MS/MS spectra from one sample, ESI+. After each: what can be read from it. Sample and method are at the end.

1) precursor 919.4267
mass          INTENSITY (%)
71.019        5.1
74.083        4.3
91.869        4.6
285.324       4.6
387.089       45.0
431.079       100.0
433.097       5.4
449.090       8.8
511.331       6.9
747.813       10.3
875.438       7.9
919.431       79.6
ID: C45H68NaO18+; most likely C45H68O18 as [M+Na]+. No structure assigned. Another ion of the same compound would help confirm this. (p = 0.84). tR 331 s.
Fragment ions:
- 919.431 C45H68NaO18+ precursor
- 875.438 C44H68NaO16+ (loss of CO2)
- 387.089 C14H20NaO11+

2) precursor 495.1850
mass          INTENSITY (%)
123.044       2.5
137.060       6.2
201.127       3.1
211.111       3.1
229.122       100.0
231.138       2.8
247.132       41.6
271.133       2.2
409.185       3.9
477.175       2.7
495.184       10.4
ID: Best ion formula, uncertain: C22H32NaO11+. Another ion of the same compound would help confirm this. (p = 0.68). tR 331 s.
Fragment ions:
- 495.184 C22H32NaO11+ precursor
- 247.132 C15H19O3+
- 229.122 C15H17O2+
- 137.060 C8H9O2+

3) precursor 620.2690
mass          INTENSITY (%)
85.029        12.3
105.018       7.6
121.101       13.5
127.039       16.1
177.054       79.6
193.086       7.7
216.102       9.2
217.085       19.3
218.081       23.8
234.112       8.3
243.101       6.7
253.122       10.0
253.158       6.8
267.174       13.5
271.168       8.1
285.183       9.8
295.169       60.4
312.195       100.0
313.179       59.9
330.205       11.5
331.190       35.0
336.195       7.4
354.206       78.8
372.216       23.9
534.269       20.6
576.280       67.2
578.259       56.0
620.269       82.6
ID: Best ion formula, uncertain: C31H42NO12+. Another ion of the same compound would help confirm this. (p = 0.86). tR 331 s.
Fragment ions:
- 620.269 C31H42NO12+ precursor
- 578.259 C29H40NO11+ (loss of C2H2O)
- 576.280 C30H42NO10+ (loss of CO2)
- 534.269 C28H40NO9+ (loss of C3H2O3)
- 372.216 C22H30NO4+
- 354.206 C22H28NO3+
- 336.195 C22H26NO2+
- 331.190 C20H27O4+
- 330.205 C20H28NO3+
- 313.179 C20H25O3+
- 312.195 C20H26NO2+
- 295.169 C20H23O2+
- 285.183 C19H25O2+
- 271.168 C18H23O2+
- 267.174 C19H23O+
- 253.158 C18H21O+
- 253.122 C17H17O2+
- 243.101 C15H15O3+
- 234.112 C13H16NO3+
- 218.081 C12H12NO3+
- 217.085 C13H13O3+
- 216.102 C13H14NO2+
- 193.086 C11H13O3+
- 177.054 C10H9O3+
- 127.039 C6H7O3+
- 121.101 C9H13+
- 105.018 C3H5O4+
- 85.029 C4H5O2+

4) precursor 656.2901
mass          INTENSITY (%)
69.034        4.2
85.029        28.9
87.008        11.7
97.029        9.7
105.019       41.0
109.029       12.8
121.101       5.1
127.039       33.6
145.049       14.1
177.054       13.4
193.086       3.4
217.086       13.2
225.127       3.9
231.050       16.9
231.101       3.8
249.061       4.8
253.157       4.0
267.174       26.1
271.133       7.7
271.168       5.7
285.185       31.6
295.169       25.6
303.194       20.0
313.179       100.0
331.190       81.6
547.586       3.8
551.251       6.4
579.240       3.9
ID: C31H46NO14+; most likely C31H42O14 as [M+NH4]+. No structure assigned. (p = 0.73). tR 332 s.
Fragment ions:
- 551.251 C28H39O11+
- 331.190 C20H27O4+
- 313.179 C20H25O3+
- 303.194 C19H27O3+
- 295.169 C20H23O2+
- 285.185 C19H25O2+
- 271.168 C18H23O2+
- 271.133 C17H19O3+
- 267.174 C19H23O+
- 249.061 C9H13O8+
- 231.050 C9H11O7+
- 217.086 C13H13O3+
- 177.054 C10H9O3+
- 145.049 C6H9O4+
- 127.039 C6H7O3+
- 121.101 C9H13+
- 109.029 C6H5O2+
- 105.019 C3H5O4+
- 97.029 C5H5O2+
- 87.008 C3H3O3+
- 85.029 C4H5O2+
- 69.034 C4H5O+

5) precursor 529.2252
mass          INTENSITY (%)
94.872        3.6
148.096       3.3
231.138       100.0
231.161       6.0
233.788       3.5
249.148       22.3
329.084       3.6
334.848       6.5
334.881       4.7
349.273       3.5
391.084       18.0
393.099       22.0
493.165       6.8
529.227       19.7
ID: Best ion formula, uncertain: C23H38NaO12+. Another ion of the same compound would help confirm this. (p = 0.60). tR 334 s.
Fragment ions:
- 529.227 C23H38NaO12+ precursor
- 393.099 C13H22NaO12+
- 391.084 C13H20NaO12+
- 249.148 C15H21O3+
- 231.138 C15H19O2+

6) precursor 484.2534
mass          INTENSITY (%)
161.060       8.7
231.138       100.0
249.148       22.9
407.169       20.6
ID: Best ion formula, uncertain: C24H38NO9+. (p = 0.89). tR 337 s.
Fragment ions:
- 407.169 C21H27O8+ (loss of C3H11NO)
- 249.148 C15H21O3+
- 231.138 C15H19O2+
- 161.060 C10H9O2+

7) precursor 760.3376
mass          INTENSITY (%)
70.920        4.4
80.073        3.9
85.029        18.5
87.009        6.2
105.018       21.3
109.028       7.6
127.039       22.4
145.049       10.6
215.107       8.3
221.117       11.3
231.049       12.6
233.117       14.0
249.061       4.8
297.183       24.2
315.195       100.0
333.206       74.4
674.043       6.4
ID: C35H54NO17+; most likely C35H50O17 as [M+NH4]+. No structure assigned. (p = 0.71). tR 338 s.
Fragment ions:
- 333.206 C20H29O4+
- 315.195 C20H27O3+
- 297.183 C20H25O2+
- 249.061 C9H13O8+
- 233.117 C14H17O3+
- 231.049 C9H11O7+
- 221.117 C13H17O3+
- 215.107 C14H15O2+
- 145.049 C6H9O4+
- 127.039 C6H7O3+
- 109.028 C6H5O2+
- 105.018 C3H5O4+
- 87.009 C3H3O3+
- 85.029 C4H5O2+

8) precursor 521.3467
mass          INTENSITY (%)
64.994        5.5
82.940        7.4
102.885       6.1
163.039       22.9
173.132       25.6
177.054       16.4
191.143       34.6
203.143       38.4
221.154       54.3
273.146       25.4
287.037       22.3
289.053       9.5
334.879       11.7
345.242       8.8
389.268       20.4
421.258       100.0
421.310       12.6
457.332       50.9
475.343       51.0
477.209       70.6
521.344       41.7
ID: Best ion formula, uncertain: C30H49O7+. (p = 0.56). tR 345 s.
Fragment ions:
- 521.344 C30H49O7+ precursor
- 475.343 C29H47O5+ (loss of CH2O2)
- 457.332 C29H45O4+ (loss of CH2O2 + H2O)
- 421.310 C29H41O2+
- 421.258 C24H37O6+
- 389.268 C24H37O4+
- 345.242 C22H33O3+
- 221.154 C14H21O2+
- 203.143 C14H19O+
- 191.143 C13H19O+
- 177.054 C10H9O3+
- 173.132 C13H17+
- 163.039 C9H7O3+

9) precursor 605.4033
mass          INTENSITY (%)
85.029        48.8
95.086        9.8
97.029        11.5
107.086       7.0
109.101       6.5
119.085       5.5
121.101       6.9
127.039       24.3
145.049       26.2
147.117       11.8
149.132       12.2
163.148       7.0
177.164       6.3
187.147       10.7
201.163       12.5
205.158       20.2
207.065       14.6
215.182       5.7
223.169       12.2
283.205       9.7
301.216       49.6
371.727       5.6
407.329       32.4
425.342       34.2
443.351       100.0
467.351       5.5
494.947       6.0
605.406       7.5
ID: Best ion formula, uncertain: C35H57O8+. (p = 0.82). tR 348 s.
Fragment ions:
- 605.406 C35H57O8+ precursor
- 467.351 C31H47O3+
- 443.351 C29H47O3+
- 425.342 C29H45O2+
- 407.329 C29H43O+
- 301.216 C20H29O2+
- 283.205 C20H27O+
- 223.169 C14H23O2+
- 207.065 C11H11O4+
- 205.158 C14H21O+
- 201.163 C15H21+
- 187.147 C14H19+
- 177.164 C13H21+
- 163.148 C12H19+
- 149.132 C11H17+
- 147.117 C11H15+
- 145.049 C6H9O4+
- 127.039 C6H7O3+
- 121.101 C9H13+
- 119.085 C9H11+
- 109.101 C8H13+
- 107.086 C8H11+
- 97.029 C5H5O2+
- 95.086 C7H11+
- 85.029 C4H5O2+

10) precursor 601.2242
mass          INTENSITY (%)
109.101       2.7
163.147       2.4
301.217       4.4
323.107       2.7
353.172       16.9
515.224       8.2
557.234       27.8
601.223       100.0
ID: Precursor loses CO2 to 557.234, C3H2O3 to 515.224. Fragments with one fitting formula: 109.101 C8H13+. tR 350 s.

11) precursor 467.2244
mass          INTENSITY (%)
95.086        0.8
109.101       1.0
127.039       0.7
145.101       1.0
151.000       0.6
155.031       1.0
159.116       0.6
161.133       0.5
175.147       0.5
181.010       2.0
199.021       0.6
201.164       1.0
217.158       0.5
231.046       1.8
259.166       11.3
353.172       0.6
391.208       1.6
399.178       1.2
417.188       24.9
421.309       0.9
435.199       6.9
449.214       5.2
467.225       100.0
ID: Best ion formula, uncertain: C22H36NaO9+. (p = 0.79). tR 354 s.
Fragment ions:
- 467.225 C22H36NaO9+ precursor
- 449.214 C22H34NaO8+ (loss of H2O)
- 435.199 C21H32NaO8+ (loss of CH4O)
- 391.208 C20H32NaO6+ (loss of C2H4O3)
- 259.166 C15H24NaO2+
- 231.046 C7H12NaO7+
- 201.164 C15H21+
- 181.010 C6H6NaO5+
- 155.031 C5H8NaO4+

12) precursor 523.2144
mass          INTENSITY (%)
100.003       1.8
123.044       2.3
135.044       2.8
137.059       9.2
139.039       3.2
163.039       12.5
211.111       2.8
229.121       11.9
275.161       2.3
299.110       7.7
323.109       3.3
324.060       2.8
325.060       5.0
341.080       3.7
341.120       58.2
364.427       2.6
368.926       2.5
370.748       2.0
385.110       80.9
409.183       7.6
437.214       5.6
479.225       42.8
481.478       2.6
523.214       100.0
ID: C24H36NaO11+; most likely C24H36O11 as [M+Na]+. No structure assigned. (p = 0.87). tR 355 s.
Fragment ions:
- 523.214 C24H36NaO11+ precursor
- 479.225 C23H36NaO9+ (loss of CO2)
- 437.214 C21H34NaO8+ (loss of C3H2O3)
- 385.110 C15H22NaO10+
- 341.120 C14H22NaO8+
- 323.109 C14H20NaO7+
- 299.110 C12H20NaO7+
- 229.121 C15H17O2+
- 163.039 C9H7O3+
- 137.059 C8H9O2+

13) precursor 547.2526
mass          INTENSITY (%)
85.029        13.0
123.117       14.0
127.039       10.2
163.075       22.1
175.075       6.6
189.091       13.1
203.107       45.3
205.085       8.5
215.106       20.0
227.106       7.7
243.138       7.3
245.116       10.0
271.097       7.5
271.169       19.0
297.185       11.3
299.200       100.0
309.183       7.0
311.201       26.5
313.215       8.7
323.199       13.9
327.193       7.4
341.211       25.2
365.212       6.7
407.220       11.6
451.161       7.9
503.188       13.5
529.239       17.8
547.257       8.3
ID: Best ion formula, uncertain: C29H39O10+. (p = 0.64). tR 358 s.
Fragment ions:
- 547.257 C29H39O10+ precursor
- 503.188 C26H31O10+ (loss of C3H8)
- 451.161 C22H27O10+ (loss of C7H12)
- 407.220 C26H31O4+
- 365.212 C24H29O3+
- 341.211 C22H29O3+
- 327.193 C21H27O3+
- 323.199 C22H27O2+
- 313.215 C21H29O2+
- 311.201 C21H27O2+
- 309.183 C21H25O2+
- 299.200 C20H27O2+
- 297.185 C20H25O2+
- 271.169 C18H23O2+
- 271.097 C16H15O4+
- 245.116 C15H17O3+
- 243.138 C16H19O2+
- 227.106 C15H15O2+
- 215.106 C14H15O2+
- 205.085 C12H13O3+
- 203.107 C13H15O2+
- 189.091 C12H13O2+
- 175.075 C11H11O2+
- 163.075 C10H11O2+
- 127.039 C6H7O3+
- 123.117 C9H15+
- 85.029 C4H5O2+

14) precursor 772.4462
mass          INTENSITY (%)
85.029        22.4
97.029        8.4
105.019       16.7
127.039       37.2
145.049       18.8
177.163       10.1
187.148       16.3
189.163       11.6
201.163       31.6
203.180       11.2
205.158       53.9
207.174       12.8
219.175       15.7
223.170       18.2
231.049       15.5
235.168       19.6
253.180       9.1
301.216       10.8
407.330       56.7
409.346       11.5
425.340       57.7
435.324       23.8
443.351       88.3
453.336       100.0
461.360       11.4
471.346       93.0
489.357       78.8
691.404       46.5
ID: C39H66NO14+; most likely C39H62O14 as [M+NH4]+. No structure assigned. (p = 0.81). tR 360 s.
Fragment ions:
- 691.404 C38H59O11+ (loss of CH7NO3)
- 489.357 C30H49O5+
- 471.346 C30H47O4+
- 461.360 C29H49O4+
- 453.336 C30H45O3+
- 443.351 C29H47O3+
- 425.340 C29H45O2+
- 409.346 C29H45O+
- 407.330 C29H43O+
- 301.216 C20H29O2+
- 253.180 C15H25O3+
- 235.168 C15H23O2+
- 231.049 C9H11O7+
- 223.170 C14H23O2+
- 219.175 C15H23O+
- 207.174 C14H23O+
- 205.158 C14H21O+
- 203.180 C15H23+
- 201.163 C15H21+
- 189.163 C14H21+
- 187.148 C14H19+
- 177.163 C13H21+
- 145.049 C6H9O4+
- 127.039 C6H7O3+
- 105.019 C3H5O4+
- 97.029 C5H5O2+
- 85.029 C4H5O2+

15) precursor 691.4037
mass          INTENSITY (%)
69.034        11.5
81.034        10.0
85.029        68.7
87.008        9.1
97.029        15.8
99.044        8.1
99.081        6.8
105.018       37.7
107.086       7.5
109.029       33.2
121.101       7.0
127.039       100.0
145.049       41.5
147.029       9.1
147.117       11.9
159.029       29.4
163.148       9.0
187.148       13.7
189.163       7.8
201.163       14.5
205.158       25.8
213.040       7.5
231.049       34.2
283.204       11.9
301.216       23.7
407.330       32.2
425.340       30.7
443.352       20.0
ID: Best ion formula, uncertain: C38H59O11+. (p = 0.63). tR 360 s.
Fragment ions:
- 443.352 C29H47O3+
- 425.340 C29H45O2+
- 407.330 C29H43O+
- 301.216 C20H29O2+
- 283.204 C20H27O+
- 231.049 C9H11O7+
- 213.040 C9H9O6+
- 205.158 C14H21O+
- 201.163 C15H21+
- 189.163 C14H21+
- 187.148 C14H19+
- 163.148 C12H19+
- 159.029 C6H7O5+
- 147.117 C11H15+
- 147.029 C5H7O5+
- 145.049 C6H9O4+
- 127.039 C6H7O3+
- 121.101 C9H13+
- 109.029 C6H5O2+
- 107.086 C8H11+
- 105.018 C3H5O4+
- 99.081 C6H11O+
- 99.044 C5H7O2+
- 97.029 C5H5O2+
- 87.008 C3H3O3+
- 85.029 C4H5O2+
- 81.034 C5H5O+
- 69.034 C4H5O+

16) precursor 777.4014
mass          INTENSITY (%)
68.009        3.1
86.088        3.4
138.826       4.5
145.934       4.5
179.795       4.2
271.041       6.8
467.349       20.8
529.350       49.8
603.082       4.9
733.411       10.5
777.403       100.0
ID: Best ion formula, uncertain: C39H62NaO14+. (p = 0.90). tR 360 s.
Fragment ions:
- 777.403 C39H62NaO14+ precursor
- 733.411 C38H62NaO12+ (loss of CO2)
- 271.041 C9H12NaO8+

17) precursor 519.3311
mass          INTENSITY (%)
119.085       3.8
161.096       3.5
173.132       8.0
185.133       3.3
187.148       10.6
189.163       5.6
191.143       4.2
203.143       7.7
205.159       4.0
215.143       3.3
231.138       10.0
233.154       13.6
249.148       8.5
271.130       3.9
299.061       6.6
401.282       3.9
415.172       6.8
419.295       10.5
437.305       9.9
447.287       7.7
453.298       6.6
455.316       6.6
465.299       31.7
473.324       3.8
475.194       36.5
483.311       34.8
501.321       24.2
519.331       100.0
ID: The ion is C30H47O7+. (p = 0.99). tR 361 s.
Fragment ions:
- 519.331 C30H47O7+ precursor
- 501.321 C30H45O6+ (loss of H2O)
- 483.311 C30H43O5+ (loss of 2 H2O)
- 473.324 C29H45O5+ (loss of CH2O2)
- 465.299 C30H41O4+ (loss of 3 H2O)
- 455.316 C29H43O4+ (loss of CH2O2 + H2O)
- 453.298 C29H41O4+ (loss of CH6O3)
- 447.287 C30H39O3+ (loss of H8O4)
- 437.305 C29H41O3+ (loss of CH6O4)
- 419.295 C29H39O2+
- 401.282 C29H37O+
- 249.148 C15H21O3+
- 233.154 C15H21O2+
- 231.138 C15H19O2+
- 215.143 C15H19O+
- 205.159 C14H21O+
- 203.143 C14H19O+
- 191.143 C13H19O+
- 189.163 C14H21+
- 187.148 C14H19+
- 185.133 C14H17+
- 173.132 C13H17+
- 161.096 C11H13O+
- 119.085 C9H11+

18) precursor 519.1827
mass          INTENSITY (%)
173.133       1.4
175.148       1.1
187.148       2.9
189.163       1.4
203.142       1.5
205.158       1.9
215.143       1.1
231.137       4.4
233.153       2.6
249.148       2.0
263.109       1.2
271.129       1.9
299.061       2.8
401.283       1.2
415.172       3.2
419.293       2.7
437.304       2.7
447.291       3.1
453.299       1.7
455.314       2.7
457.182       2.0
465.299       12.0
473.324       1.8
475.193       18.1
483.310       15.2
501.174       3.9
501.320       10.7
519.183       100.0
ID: Best ion formula, uncertain: C24H32NaO11+. tR 361 s.

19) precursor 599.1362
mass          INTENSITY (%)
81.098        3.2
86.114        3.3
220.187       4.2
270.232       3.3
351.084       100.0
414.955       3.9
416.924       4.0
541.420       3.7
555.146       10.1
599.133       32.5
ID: Best ion formula, uncertain: C27H28NaO14+. (p = 0.65). tR 363 s.
Fragment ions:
- 599.133 C27H28NaO14+ precursor
- 555.146 C26H28NaO12+ (loss of CO2)
- 351.084 C18H16NaO6+

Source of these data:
Organism or sample type: Thymus praecox
Instrument: Orbitrap Fusion
Setting: botanical garden, adult live plants
Material: stem
Title: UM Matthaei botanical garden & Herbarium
